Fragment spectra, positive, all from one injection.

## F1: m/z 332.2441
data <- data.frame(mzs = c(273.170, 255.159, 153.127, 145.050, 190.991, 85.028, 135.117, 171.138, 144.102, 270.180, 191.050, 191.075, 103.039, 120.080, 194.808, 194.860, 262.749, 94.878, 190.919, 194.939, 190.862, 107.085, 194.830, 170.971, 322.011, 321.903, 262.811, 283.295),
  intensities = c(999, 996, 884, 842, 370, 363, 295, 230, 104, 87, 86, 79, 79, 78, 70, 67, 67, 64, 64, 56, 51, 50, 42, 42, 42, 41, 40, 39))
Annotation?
Probably CAR 10:0;O, C17H33NO5, as [M+H]+. Retention 439 s.
Peak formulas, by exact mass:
- 85.028 C4H5O2+
- 103.039 C4H7O3+
- 107.085 C8H11+
- 120.080 C8H10N+
- 135.117 C10H15+
- 144.102 C7H14NO2+
- 145.050 C6H9O4+
- 153.127 C10H17O+
- 171.138 C10H19O2+
- 255.159 C14H23O4+ (loss of C3H11NO)
- 273.170 C14H25O5+ (loss of C3H9N)

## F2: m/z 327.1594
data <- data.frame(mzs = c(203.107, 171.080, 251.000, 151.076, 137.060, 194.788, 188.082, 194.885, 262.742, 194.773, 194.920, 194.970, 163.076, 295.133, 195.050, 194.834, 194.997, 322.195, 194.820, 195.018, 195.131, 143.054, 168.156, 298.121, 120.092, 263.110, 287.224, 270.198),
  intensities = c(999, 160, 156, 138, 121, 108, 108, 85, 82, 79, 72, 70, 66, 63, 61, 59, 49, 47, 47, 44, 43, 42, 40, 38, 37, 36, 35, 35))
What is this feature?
Likely formula C20H22O4 ([M+H]+, ion C20H23O4+). Retention 557 s.
Peak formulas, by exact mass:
- 137.060 C8H9O2+
- 151.076 C9H11O2+
- 163.076 C10H11O2+
- 171.080 C12H11O+
- 188.082 C12H12O2+•
- 203.107 C13H15O2+
- 295.133 C19H19O3+ (loss of CH4O)

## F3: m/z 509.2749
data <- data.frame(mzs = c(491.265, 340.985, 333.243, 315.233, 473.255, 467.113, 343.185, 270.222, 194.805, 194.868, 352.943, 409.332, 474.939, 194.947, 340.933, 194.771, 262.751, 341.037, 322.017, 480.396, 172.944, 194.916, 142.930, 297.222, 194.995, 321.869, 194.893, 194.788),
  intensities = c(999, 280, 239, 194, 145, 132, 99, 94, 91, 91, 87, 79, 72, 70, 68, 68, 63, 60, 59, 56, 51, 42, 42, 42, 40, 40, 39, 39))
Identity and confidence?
Losses from the precursor: H2O to 491.265, C6H8O6 to 333.243. Retention 435 s.

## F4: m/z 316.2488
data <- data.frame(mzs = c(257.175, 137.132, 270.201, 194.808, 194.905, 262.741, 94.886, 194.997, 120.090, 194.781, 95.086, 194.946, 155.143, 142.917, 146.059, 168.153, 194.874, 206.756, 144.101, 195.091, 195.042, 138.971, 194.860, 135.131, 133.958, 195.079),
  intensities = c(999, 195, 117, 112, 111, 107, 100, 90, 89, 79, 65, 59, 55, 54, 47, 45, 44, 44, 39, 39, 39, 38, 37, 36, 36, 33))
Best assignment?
Ion formula C17H34NO4+; adduct and structure open. Retention 499 s.

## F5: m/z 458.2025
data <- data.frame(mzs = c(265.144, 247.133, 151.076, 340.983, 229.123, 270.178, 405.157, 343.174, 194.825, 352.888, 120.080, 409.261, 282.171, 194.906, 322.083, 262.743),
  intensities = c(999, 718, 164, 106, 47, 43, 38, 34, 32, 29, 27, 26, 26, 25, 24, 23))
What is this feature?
Tentative composition C21H32NO10+. Another ion of the same compound would help confirm this. Retention 359 s.
Peak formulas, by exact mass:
- 151.076 C9H11O2+
- 247.133 C15H19O3+
- 265.144 C15H21O4+

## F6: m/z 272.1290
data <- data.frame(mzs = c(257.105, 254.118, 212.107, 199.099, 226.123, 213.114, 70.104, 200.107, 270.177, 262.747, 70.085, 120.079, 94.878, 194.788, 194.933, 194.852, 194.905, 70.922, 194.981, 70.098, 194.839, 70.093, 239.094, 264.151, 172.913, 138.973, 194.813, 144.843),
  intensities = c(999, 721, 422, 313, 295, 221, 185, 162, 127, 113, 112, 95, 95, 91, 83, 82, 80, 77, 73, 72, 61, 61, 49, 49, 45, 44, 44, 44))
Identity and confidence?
Tentative composition C16H18NO3+. A better scan would help confirm this. Retention 483 s.
Peak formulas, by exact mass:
- 199.099 C13H13NO+•
- 200.107 C13H14NO+ (loss of C3H4O2)
- 212.107 C14H14NO+ (loss of C2H4O2)
- 213.114 C14H15NO+•
- 226.123 C15H16NO+ (loss of CH2O2)
- 254.118 C16H16NO2+ (loss of H2O)
- 257.105 C15H15NO3+•

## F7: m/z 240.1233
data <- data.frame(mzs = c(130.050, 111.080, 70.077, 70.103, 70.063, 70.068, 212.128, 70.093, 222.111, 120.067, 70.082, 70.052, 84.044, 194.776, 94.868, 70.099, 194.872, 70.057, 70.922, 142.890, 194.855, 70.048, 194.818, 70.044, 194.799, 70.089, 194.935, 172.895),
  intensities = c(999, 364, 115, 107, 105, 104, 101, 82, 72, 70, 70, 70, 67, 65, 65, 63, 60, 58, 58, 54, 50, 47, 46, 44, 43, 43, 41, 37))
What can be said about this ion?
Tentative composition C12H18NO4+. Retention 347 s.
Peak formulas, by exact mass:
- 84.044 C4H6NO+
- 111.080 C7H11O+
- 130.050 C5H8NO3+
- 212.128 C11H18NO3+ (loss of CO)
- 222.111 C12H16NO3+ (loss of H2O)

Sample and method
Organism: Homo sapiens
MS platform: LTQ Orbitrap
Treatment: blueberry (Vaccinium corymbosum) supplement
Method: positive ionization, DDA, LTQ Orbitrap
Time: 30 min
Material: urine
Study: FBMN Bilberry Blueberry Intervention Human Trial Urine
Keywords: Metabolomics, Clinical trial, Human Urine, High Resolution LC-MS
